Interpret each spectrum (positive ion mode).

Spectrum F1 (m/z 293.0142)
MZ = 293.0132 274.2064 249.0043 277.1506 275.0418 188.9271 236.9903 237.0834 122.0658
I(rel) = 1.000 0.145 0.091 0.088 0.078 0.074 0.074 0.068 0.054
Ion formula C9H10N4NaO2S2+; adduct and structure open. Another ion of the same compound would help confirm this. RT 2.4 min.

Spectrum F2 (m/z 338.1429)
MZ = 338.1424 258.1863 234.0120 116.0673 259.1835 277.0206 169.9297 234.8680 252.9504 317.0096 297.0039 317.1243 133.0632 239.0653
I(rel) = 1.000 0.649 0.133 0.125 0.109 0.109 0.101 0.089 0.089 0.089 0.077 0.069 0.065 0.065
Ion formula C17H24NO4S+; adduct and structure open. A better scan would help confirm this. RT 2.4 min.

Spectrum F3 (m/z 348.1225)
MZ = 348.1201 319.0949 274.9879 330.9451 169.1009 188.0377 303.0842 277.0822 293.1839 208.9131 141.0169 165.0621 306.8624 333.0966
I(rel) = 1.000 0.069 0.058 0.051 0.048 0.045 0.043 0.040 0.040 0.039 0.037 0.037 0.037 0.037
Best ion formula, uncertain: C21H18NO4+. A better scan would help confirm this. RT 2.5 min.

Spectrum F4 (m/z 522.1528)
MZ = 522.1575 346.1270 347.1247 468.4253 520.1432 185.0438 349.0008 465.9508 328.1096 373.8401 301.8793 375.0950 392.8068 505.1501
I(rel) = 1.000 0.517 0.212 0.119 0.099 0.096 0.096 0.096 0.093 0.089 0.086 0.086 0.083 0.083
ion = [C23H28N3O9S+ (precursor)] - - - - [C8H9O5+] [C15H9O8S+] - - - - [C21H15N2O5+] - -
Best ion formula, uncertain: C23H28N3O9S+. A better scan would help confirm this. Estimated probability 0.69. RT 2.5 min.

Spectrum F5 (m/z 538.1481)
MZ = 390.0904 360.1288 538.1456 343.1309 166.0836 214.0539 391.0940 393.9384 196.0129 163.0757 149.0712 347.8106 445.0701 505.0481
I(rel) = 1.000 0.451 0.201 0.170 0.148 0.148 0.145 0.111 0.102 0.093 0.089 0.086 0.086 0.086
ion = - - [C23H28N3O10S+ (precursor)] - - - - - - [C10H11O2+] [C8H9N2O+] - [C20H17N2O8S+ loss of C3H11NO2] -
[M+H]+ of C23H27N3O10S; probably COc1ccc2nc(S(=O)Cc3ncc(COC4OC(C(=O)O)C(O)C(O)C4O)c(OC)c3C)[nH]c2c1 or a near isomer. Likely class: Benzimidazoles. Estimated probability 0.76. RT 2.5 min.
Chance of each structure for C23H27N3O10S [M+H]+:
COc1ccc2nc(S(=O)Cc3ncc(COC4OC(C(=O)O)C(O)C(O)C4O)c(OC)c3C)[nH]c2c1: 47%
none of these: 53%

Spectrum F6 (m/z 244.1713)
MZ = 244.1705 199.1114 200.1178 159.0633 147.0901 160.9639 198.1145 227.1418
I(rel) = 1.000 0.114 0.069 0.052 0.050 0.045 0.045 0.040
ion = [C16H22NO+ (precursor)] [C14H15O+ loss of C2H7N] - - - - - [C16H19O+ loss of NH3]
Ion formula C16H22NO+; adduct and structure open. A better scan would help confirm this. Estimated probability 0.94. RT 2.5 min.

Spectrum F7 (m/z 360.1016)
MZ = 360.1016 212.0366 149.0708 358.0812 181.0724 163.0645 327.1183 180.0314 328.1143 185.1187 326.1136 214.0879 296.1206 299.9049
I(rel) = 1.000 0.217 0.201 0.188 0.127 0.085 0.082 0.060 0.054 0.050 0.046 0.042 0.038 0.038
ion = [C17H18N3O4S+ (precursor)] [C9H10NO3S+] [C8H9N2O+] - - - - [C5H10NO4S+] - - [C17H16N3O4+ loss of H2S] - - -
[M+H]+ of C17H17N3O4S; a weak lead is Omeprazole sulfide 5-carboxylic acid, COc1ccc2nc(SCc3ncc(C(=O)O)c(OC)c3C)[nH]c2c1 or something close to it. Estimated probability 0.56. RT 2.5 min.
Chance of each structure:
Omeprazole sulfide 5-carboxylic acid, COc1ccc2nc(SCc3ncc(C(=O)O)c(OC)c3C)[nH]c2c1 as [M+H]+: 47%
COc1ccc2nc(S(=O)Cc3ncc(CO)c(OC)c3CO)[nH]c2c1 as [M+H-H2O]+ (in silico): 4%
none of these: 49%

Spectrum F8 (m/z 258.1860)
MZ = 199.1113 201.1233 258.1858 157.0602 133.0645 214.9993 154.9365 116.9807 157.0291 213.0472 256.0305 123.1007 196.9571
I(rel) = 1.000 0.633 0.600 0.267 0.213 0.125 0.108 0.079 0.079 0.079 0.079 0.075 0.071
ion = [C14H15O+ loss of C3H9N] - [C17H24NO+ (precursor)] - [C9H9O+] - - - - - - - -
Ion formula C17H24NO+; adduct and structure open. Likely class: Morphinans. A better scan would help confirm this. Estimated probability 0.94. RT 2.6 min.

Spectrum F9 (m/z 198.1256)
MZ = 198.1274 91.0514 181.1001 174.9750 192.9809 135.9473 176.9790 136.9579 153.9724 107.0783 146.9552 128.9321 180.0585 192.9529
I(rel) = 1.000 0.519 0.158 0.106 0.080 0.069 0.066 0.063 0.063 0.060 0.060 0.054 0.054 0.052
Ion formula C14H16N+; adduct and structure open. A better scan would help confirm this. RT 2.6 min.

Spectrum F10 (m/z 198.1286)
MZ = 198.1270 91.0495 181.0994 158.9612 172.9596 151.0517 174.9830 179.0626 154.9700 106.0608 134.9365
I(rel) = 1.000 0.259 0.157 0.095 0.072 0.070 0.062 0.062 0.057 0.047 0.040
Best ion formula, uncertain: C14H16N+. RT 2.6 min.

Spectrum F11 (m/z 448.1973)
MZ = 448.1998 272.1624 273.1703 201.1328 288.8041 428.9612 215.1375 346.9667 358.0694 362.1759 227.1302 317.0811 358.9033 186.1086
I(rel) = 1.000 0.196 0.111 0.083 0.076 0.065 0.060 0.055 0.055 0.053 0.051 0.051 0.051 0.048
Best ion formula, uncertain: C23H30NO8+. A better scan would help confirm this. RT 2.7 min.

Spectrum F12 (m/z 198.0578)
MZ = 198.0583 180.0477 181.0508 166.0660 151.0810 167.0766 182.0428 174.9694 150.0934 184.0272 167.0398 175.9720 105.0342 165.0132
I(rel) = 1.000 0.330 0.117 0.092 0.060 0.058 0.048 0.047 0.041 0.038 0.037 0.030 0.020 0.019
Best ion formula, uncertain: C9H12NO2S+. RT 2.7 min.

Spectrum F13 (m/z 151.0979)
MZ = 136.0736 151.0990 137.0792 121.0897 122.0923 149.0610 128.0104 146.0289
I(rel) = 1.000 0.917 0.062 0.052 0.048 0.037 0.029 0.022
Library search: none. Tentative formulas, best first: C6H15O4+ (score 0.18, explains 57%). RT 2.7 min.

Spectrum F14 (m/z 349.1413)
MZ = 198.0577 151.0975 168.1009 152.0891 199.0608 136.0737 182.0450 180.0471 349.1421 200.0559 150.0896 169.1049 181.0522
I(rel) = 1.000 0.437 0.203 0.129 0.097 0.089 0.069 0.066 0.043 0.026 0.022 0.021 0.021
Best ion formula, uncertain: C20H22NaO4+. Another ion of the same compound would help confirm this. Much of the strong signal is not assigned to this ion. RT 2.7 min.

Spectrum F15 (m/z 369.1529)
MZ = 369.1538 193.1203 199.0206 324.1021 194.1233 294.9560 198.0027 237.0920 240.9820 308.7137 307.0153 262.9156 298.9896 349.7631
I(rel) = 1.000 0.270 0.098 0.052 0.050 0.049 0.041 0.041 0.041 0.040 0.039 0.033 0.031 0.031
Ion formula C16H26NaO8+; adduct and structure open. A better scan would help confirm this. RT 2.8 min.

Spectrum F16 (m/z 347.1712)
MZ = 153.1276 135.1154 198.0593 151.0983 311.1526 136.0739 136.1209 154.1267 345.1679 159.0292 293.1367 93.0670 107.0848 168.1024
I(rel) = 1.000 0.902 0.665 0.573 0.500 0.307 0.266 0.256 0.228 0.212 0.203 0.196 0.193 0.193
Best ion formula, uncertain: C16H27O8+. A better scan would help confirm this. RT 2.8 min.

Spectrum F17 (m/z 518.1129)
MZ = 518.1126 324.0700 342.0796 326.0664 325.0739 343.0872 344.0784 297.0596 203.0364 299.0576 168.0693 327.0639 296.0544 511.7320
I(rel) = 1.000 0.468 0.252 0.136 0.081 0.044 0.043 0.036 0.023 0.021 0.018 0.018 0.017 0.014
ion = [C24H22ClFN3O7+ (precursor)] - [C18H14ClFN3O+] - - - - - - - - - - -
[M+H]+ of C24H21ClFN3O7; a weak lead is 1-hydroxymidazolam beta-glucuronide, O=C(O)C1OC(OCc2ncc3n2-c2ccc(Cl)cc2C(c2ccccc2F)=NC3)C(O)C(O)C1O or something close to it. Likely class: Benzodiazepines. Estimated probability 0.65. RT 2.8 min.
Chance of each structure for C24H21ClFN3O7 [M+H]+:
1-hydroxymidazolam beta-glucuronide, O=C(O)C1OC(OCc2ncc3n2-c2ccc(Cl)cc2C(c2ccccc2F)=NC3)C(O)C(O)C1O: 65%
4-hydroxymidazolam beta-glucuronide, Cc1ncc2n1-c1ccc(Cl)cc1C(c1ccccc1F)=NC2OC1OC(C(=O)O)C(O)C(O)C1O: 5%
none of these: 30%

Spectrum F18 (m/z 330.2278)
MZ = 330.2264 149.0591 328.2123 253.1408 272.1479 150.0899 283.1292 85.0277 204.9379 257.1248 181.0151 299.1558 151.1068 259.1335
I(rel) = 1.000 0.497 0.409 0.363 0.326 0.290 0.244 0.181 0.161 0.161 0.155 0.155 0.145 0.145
Best ion formula, uncertain: C17H32NO5+. A better scan would help confirm this. RT 2.8 min.

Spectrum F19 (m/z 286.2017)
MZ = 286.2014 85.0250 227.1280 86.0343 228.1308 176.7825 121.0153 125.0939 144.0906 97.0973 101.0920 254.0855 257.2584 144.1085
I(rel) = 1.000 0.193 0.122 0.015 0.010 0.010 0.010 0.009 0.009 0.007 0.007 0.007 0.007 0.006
Ion formula C15H28NO4+; adduct and structure open. A better scan would help confirm this. RT 2.9 min.

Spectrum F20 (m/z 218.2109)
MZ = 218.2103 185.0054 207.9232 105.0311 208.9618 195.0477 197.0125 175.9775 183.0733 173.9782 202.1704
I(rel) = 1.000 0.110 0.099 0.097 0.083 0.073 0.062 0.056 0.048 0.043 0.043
Best ion formula, uncertain: C12H28NO2+. A better scan would help confirm this. RT 2.9 min.

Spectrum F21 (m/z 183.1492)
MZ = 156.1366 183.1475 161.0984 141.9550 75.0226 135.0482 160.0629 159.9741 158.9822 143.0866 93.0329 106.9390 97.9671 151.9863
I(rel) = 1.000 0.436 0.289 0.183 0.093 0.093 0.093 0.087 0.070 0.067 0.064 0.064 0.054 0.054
ion = [C9H18NO+ loss of HCN] [C10H19N2O+ (precursor)] - - - - - - - - [C6H5O+ loss of C4H14N2] - - -
C10H19N2O+; most likely C10H18N2O as [M+H]+. No structure assigned. Estimated probability 0.76. RT 3.0 min.

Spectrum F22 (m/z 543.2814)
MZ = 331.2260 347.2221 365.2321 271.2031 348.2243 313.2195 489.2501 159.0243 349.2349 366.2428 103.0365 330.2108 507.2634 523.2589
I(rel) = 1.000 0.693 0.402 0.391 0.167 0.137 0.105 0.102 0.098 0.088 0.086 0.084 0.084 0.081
ion = [C21H31O3+] [C21H31O4+] [C21H33O5+] [C19H27O+] - - [C27H37O8+ loss of 3 H2O] - [C21H33O4+] - - - - -
C27H43O11+; most likely C27H42O11 as [M+H]+. No structure assigned. Estimated probability 0.80. RT 3.0 min.
Chance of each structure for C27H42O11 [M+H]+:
CC12CCC(OC3OC(C(=O)O)C(O)C(O)C3O)CC1CCC1C2C(=O)CC2(C)C1CCC2(O)C(O)CO: 15%
Cortolone-3-glucuronide, CC12CC(OC3OC(C(=O)O)C(O)C(O)C3O)CCC1CCC1C2C(=O)CC2(C)C1CCC2(O)C(O)CO: 10%
CC12CCC(O)CC1CCC1C2C(O)CC2(C)C1CCC2(O)C(=O)COC1OC(C(=O)O)C(O)C(O)C1O: 4%
none of these: 71%

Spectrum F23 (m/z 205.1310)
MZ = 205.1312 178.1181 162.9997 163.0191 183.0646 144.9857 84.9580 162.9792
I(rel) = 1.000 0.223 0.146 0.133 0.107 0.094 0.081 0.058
Ion formula C10H18N2NaO+; adduct and structure open. A better scan would help confirm this. RT 3.0 min.

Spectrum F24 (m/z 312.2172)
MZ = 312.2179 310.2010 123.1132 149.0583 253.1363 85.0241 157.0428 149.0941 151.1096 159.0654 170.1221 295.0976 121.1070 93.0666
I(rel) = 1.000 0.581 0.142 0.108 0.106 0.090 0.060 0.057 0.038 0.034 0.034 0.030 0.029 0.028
Ion formula C17H30NO4+; adduct and structure open. RT 3.0 min.

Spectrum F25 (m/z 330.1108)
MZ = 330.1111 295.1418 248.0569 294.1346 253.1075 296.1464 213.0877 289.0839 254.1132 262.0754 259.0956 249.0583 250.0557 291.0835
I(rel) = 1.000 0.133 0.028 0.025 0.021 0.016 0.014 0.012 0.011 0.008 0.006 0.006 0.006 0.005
ion = [C16H17ClN5O+ (precursor)] - [C12H11ClN3O+ loss of C4H6N2] [C16H16N5O+ loss of HCl] [C14H13N4O+ loss of C2H4ClN] - - [C14H14ClN4O+ loss of C2H3N] - [C13H13ClN3O+ loss of C3H4N2] - - - -
Best ion formula, uncertain: C16H17ClN5O+. Estimated probability 0.63. RT 3.0 min.

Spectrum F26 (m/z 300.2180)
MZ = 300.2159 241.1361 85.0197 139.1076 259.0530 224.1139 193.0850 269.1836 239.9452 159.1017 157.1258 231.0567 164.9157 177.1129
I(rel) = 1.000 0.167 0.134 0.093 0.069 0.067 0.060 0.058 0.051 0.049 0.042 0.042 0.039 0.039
Best ion formula, uncertain: C16H30NO4+. A better scan would help confirm this. RT 3.1 min.

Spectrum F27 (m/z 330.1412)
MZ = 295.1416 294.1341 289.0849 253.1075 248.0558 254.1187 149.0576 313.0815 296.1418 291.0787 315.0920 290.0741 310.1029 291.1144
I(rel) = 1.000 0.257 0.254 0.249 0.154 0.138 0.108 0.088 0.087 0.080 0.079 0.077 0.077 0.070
Likely metal adduct ion. Estimated probability 0.51. RT 3.1 min.

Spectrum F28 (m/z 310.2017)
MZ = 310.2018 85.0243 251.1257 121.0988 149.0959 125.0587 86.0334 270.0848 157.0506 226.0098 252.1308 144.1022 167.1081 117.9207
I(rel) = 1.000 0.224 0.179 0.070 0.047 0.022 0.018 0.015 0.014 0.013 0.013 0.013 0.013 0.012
Ion formula C17H28NO4+; adduct and structure open. RT 3.1 min.

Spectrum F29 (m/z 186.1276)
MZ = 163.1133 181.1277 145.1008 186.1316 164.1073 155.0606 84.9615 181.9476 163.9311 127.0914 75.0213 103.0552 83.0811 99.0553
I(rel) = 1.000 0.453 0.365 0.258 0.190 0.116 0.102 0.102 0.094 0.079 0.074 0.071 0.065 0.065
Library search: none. Formula: undetermined. Low-mass fragments fit 145.1008 C11H13+. RT 3.2 min.

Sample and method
Source: Homo sapiens
Instrument: maXis
Material: urine
Clinical group: healthy
Study: DrugMetabolism
Keywords: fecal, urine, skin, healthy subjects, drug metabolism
